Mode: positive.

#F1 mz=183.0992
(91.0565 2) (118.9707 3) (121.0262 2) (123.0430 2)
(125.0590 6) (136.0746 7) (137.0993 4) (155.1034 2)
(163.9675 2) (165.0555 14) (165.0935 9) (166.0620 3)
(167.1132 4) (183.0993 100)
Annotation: Mass differences fit CO to 155.1034. RT 48 s.

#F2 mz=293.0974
(114.0545 9)(C5H8NO2+ (C5H9NO6 lost)) (132.0665 39)(C5H10NO3+ (C5H7NO5 lost)) (134.0481 2) (139.0400 6)(C7H7O3+ (C3H10N2O5 lost))
(147.0414 3) (160.0605 96)(C6H10NO4+ from *CCN(CC(=O)O)CC(=O)O) (160.1147 4) (161.0634 8)
(165.0540 5)(C9H9O3+ (CH8N2O5 lost)) (181.0468 3) (207.0647 3) (257.1857 2)
(291.0857 10) (293.0987 100)(precursor)
Annotation: [M+H]+ of C10H16N2O8, probably EDTA, O=C(O)CN(CCN(CC(=O)O)CC(=O)O)CC(=O)O. Class: Carboxylic acids and derivatives. RT 49 s.
Structure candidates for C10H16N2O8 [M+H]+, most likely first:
0.90 EDTA, O=C(O)CN(CCN(CC(=O)O)CC(=O)O)CC(=O)O
0.10 something else

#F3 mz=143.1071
(81.0697 1)(C6H9+ (C2H6O2 lost)) (83.0445 2) (83.0881 2) (85.0650 4)(C5H9O+ (C3H6O lost))
(88.9523 1) (91.0563 2) (95.0836 1) (97.0646 3)(C6H9O+ (C2H6O lost))
(101.0597 2)(C5H9O2+ (C3H6 lost)) (107.0862 9)(C8H11+ (2 H2O lost)) (108.0887 8) (125.0956 28)(C8H13O+ (H2O lost))
(126.0639 2) (143.1068 100)(precursor)
Annotation: Ion C8H15O2+, likely [M+H]+ of C8H14O2; structure open. Class: Lactones. RT 52 s.
Structure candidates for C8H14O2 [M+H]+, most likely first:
0.22 CCCC1CCCC(=O)O1
0.12 gamma-Octanolactone, CCCCC1CCC(=O)O1
0.66 something else

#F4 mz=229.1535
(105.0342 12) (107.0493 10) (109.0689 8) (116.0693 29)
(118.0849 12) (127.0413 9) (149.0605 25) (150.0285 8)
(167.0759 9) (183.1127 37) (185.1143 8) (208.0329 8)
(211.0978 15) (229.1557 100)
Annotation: Best ion formula, uncertain: C11H21N2O3+. The call may need more than this one scan. RT 53 s.

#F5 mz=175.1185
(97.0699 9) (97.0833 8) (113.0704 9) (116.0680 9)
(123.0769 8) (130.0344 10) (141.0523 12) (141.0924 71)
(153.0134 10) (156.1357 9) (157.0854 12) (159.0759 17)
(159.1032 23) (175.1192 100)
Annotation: Best ion formula, uncertain: C6H15N4O2+. A better scan would help confirm this. RT 54 s.

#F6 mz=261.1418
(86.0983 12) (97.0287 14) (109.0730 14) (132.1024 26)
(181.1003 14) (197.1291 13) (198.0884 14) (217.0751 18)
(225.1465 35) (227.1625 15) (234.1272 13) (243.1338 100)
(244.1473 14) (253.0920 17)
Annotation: By mass alone: 132.1024 C6H14NO2+. RT 56 s.

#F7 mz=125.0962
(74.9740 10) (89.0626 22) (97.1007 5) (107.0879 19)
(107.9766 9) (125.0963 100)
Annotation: Ion C8H13O+, likely [M+H]+ of C8H12O; structure open. RT 57 s.

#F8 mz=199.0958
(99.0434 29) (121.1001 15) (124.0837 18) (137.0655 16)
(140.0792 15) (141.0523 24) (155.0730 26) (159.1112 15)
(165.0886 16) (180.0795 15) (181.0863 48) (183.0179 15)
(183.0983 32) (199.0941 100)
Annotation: Mass differences fit H2O to 181.0863. RT 57 s.

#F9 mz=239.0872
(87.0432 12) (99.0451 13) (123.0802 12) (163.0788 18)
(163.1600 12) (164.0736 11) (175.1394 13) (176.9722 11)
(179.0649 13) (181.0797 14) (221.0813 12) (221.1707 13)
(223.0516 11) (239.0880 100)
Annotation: Best ion formula, uncertain: C10H16NaO5+. Another ion of the same compound would help confirm this. RT 57 s.

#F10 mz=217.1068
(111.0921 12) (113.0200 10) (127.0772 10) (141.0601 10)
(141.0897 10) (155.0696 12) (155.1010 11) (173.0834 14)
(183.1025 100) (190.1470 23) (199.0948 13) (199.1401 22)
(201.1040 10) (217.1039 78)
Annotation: By mass alone: 111.0921 C6H11N2+. Formula candidates: C10H17O5+ (28% of fragment height). RT 57 s.

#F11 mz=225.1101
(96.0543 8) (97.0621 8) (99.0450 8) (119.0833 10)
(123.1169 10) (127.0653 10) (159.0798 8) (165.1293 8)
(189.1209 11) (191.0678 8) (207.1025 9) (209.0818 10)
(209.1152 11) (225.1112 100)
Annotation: Best ion formula, uncertain: C10H18NaO4+. A better scan would help confirm this. RT 59 s.

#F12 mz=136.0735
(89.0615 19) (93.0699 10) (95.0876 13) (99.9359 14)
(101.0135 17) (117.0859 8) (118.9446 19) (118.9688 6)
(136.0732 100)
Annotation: Best ion formula, uncertain: C6H11NNaO+. Another ion of the same compound would help confirm this. RT 61 s.

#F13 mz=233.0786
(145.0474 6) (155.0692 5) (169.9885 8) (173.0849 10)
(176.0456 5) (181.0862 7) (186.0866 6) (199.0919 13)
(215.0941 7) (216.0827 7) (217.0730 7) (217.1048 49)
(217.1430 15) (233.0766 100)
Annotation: Best ion formula, uncertain: C11H14NaO4+. Another ion of the same compound would help confirm this. RT 61 s.

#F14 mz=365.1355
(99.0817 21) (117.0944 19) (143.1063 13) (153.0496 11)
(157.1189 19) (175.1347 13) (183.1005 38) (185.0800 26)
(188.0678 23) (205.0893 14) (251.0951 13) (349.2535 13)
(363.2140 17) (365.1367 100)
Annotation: Best ion formula, uncertain: C20H22NaO5+. Another ion of the same compound would help confirm this. RT 62 s.

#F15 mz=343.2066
(99.0813 3) (105.0318 12) (114.0926 4) (163.0765 48)
(181.0794 5) (182.0481 3) (182.0861 3) (183.0994 100)(C8H16NaO3+ (C8H16O3 lost))
(184.1013 5) (189.1259 3) (233.0792 4) (245.0666 4)
(299.0322 4) (341.2651 5)
Annotation: Best ion formula, uncertain: C16H32NaO6+. A better scan would help confirm this. RT 66 s.

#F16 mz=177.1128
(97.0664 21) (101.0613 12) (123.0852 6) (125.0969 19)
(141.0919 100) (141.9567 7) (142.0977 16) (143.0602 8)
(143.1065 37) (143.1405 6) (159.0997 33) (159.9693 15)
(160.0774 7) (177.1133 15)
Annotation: Composition C8H17O4+; not identified further. A better scan would help confirm this. RT 66 s.

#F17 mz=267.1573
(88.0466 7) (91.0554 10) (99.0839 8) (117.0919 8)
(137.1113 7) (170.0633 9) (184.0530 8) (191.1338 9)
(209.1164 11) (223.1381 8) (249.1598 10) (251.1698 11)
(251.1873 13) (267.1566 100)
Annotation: Best ion formula, uncertain: C15H23O4+. A better scan would help confirm this. RT 72 s.

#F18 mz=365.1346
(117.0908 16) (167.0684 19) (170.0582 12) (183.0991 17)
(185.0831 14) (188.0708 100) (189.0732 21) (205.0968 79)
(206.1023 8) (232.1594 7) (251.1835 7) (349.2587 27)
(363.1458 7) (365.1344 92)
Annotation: Best ion formula, uncertain: C20H22NaO5+. Another ion of the same compound would help confirm this. RT 82 s.

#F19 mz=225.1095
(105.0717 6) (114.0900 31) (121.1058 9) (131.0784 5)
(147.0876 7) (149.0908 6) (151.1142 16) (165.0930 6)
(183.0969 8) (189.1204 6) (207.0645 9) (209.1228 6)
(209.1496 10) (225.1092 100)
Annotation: Best ion formula, uncertain: C10H18NaO4+. A better scan would help confirm this. RT 84 s.

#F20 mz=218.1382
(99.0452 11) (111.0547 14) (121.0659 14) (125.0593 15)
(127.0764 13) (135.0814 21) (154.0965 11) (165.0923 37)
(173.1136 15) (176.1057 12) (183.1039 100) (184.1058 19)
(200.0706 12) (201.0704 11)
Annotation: Composition C10H20NO4+; not identified further. RT 85 s.

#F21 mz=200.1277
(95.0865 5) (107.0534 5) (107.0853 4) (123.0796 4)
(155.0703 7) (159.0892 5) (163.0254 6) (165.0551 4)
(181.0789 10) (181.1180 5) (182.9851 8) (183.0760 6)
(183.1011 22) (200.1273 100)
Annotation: Composition C10H18NO3+; not identified further. RT 86 s.

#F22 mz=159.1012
(95.0860 6)(C7H11+ (CH2O2 + H2O lost)) (97.0623 11) (99.0795 11)(C6H11O+ (C2H4O2 lost)) (100.1105 8)
(107.0412 8) (113.0949 11)(C7H13O+ (CH2O2 lost)) (123.0804 23)(C8H11O+ (2 H2O lost)) (125.0961 7)
(131.9775 7) (141.0912 100)(C8H13O2+ (H2O lost)) (142.1157 9) (148.0356 7)
(149.9868 7) (159.1010 37)(precursor)
Annotation: Ion C8H15O3+, likely [M+H]+ of C8H14O3; structure open. A better scan would help confirm this. RT 93 s.

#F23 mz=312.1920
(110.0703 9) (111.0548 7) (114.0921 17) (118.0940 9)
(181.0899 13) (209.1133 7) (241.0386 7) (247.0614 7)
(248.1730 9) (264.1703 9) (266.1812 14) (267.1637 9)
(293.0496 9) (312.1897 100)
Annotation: By mass alone: 114.0921 C6H12NO+, 111.0548 C5H7N2O+. RT 96 s.

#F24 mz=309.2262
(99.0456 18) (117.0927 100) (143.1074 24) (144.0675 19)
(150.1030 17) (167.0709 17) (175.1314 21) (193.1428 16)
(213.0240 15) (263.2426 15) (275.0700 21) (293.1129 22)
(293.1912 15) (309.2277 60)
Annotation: Best ion formula, uncertain: C15H33O6+. Some main peaks are unassigned, so the spectrum may be mixed. RT 98 s.

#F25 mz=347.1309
(95.0132 9)(C5H3O2+) (101.0953 8)(C6H13O+) (132.1034 7) (153.0526 31)(C6H10NaO3+ (C7H14O6 lost))
(154.0598 9) (174.1085 7) (175.1121 8)(C12H15O+ (CH9NaO8 lost)) (184.1025 8)
(185.0804 100)(C9H13O4+ (C4H11NaO5 lost)) (187.0897 12) (189.0540 7)(C11H9O3+ (C2H15NaO6 lost)) (193.1170 9)
(267.1721 8) (345.1903 8)
Annotation: Best ion formula, uncertain: C13H24NaO9+. RT 99 s.

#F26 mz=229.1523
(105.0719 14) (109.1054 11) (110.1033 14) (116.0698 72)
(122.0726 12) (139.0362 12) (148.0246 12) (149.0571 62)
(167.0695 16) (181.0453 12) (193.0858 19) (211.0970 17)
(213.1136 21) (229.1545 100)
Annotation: By mass alone: 116.0698 C5H10NO2+. RT 100 s.

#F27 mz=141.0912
(95.0842 4) (96.0504 2) (97.0652 54)(C6H9O+ (C2H4O lost)) (98.0636 5)
(98.0850 2) (99.0778 6) (113.0983 11) (114.0573 3)
(114.0930 4) (123.0076 2) (123.0787 5) (125.0954 6)
(131.0300 3) (141.0908 100)(precursor)
Annotation: Composition C8H13O2+; not identified further. A better scan would help confirm this. RT 101 s.

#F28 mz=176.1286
(97.0655 36)(C6H9O+ (C2H9NO2 lost)) (99.0859 6) (111.0462 13) (116.0663 7)
(129.0514 7) (133.1018 10) (141.0919 100)(C8H13O2+ (H2O + NH3 lost)) (141.1223 7)
(157.1230 8) (159.0677 6) (159.1026 89)(C8H15O3+ (NH3 lost)) (159.1349 7)
(160.1040 6) (176.1280 7)(precursor)
Annotation: Ion C8H18NO3+, likely [M+NH4]+ of C8H14O3; structure open. A better scan would help confirm this. RT 102 s.

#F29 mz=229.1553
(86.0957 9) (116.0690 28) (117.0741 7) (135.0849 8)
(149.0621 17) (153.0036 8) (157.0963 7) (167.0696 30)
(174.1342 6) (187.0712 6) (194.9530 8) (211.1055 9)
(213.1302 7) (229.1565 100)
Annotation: By mass alone: 86.0957 C5H12N+. RT 102 s.

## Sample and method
Organism listed for the study: Homo sapiens
Acquired on: maXis
Preparation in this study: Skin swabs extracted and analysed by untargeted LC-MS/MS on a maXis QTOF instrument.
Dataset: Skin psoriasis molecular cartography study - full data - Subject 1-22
Tags: Skin, Psoriasis
Accession: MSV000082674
